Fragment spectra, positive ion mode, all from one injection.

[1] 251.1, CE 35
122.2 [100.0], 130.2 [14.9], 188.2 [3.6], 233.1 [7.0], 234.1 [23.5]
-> Tentative composition C8H15N2O5S+. The call may need more than this one scan. It comes off at 425 s.

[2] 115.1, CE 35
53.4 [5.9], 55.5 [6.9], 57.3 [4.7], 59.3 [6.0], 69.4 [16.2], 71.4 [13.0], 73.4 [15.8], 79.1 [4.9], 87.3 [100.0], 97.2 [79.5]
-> Tentative composition C5H11N2O+. The call may need more than this one scan. It comes off at 435 s.

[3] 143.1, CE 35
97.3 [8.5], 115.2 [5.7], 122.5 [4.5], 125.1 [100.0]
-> Tentative composition C7H15N2O+. The call may need more than this one scan. It comes off at 518 s.

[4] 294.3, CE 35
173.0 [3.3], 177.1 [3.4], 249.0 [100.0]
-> Tentative composition C15H36NO4+. The call may need more than this one scan. It comes off at 551 s.

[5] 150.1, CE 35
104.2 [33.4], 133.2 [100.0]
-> Tentative composition C5H12NO2S+. The call may need more than this one scan. It comes off at 600 s.

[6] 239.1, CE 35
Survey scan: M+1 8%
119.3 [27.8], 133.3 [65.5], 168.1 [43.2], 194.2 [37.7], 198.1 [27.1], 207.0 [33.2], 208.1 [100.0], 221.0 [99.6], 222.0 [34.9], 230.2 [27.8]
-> Tentative composition C11H15N2O4+. The call may need more than this one scan. It comes off at 613 s.

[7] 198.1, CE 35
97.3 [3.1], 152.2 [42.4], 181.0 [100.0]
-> Tentative composition C9H12NO4+. The call may need more than this one scan. The spectrum may be mixed. It comes off at 622 s.

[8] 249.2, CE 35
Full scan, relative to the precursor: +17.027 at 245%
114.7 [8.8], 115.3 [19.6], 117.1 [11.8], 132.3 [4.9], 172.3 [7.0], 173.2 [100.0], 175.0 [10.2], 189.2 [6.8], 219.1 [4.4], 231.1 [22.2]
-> Tentative composition C13H29O4+. The call may need more than this one scan. It comes off at 629 s.

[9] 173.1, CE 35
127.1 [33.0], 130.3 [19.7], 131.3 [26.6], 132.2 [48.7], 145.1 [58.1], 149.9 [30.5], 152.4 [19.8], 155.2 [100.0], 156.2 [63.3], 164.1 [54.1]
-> Tentative composition C8H17N2O2+. The call may need more than this one scan. It comes off at 683 s.

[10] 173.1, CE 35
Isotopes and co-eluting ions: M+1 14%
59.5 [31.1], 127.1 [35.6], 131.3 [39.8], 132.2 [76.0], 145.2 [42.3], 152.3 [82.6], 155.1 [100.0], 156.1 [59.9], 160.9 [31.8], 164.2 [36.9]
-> Tentative composition C8H17N2O2+. The call may need more than this one scan. It comes off at 746 s.

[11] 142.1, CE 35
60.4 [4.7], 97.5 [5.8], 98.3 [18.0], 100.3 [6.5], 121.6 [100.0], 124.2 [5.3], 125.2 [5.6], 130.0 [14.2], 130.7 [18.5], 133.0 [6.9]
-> Tentative composition C6H12N3O+. The call may need more than this one scan. It comes off at 751 s.

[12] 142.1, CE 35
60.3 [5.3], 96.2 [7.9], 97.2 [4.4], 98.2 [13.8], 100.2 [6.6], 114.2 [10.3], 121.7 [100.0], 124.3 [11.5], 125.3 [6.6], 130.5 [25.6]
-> Tentative composition C6H12N3O+. The call may need more than this one scan. It comes off at 791 s.

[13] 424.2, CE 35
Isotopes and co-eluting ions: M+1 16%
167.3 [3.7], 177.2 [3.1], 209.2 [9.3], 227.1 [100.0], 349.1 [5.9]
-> Tentative composition C17H30NO11+. The call may need more than this one scan. It comes off at 799 s.

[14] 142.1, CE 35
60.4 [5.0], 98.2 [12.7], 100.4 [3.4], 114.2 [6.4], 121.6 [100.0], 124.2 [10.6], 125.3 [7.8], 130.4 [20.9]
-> Tentative composition C6H12N3O+. The call may need more than this one scan. It comes off at 814 s.

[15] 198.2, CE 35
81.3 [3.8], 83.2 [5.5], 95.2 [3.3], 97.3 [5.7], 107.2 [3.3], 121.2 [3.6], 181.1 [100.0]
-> Tentative composition C12H24NO+. The call may need more than this one scan. It comes off at 818 s.

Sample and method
Organism listed for the study: Spinacia oleracea
Acquired on: LTQ-FT (Thermo Fisher Scientific)
Run details: organism: Spinacia oleracea; tissue: leaf; cultivar: Nihon
Project: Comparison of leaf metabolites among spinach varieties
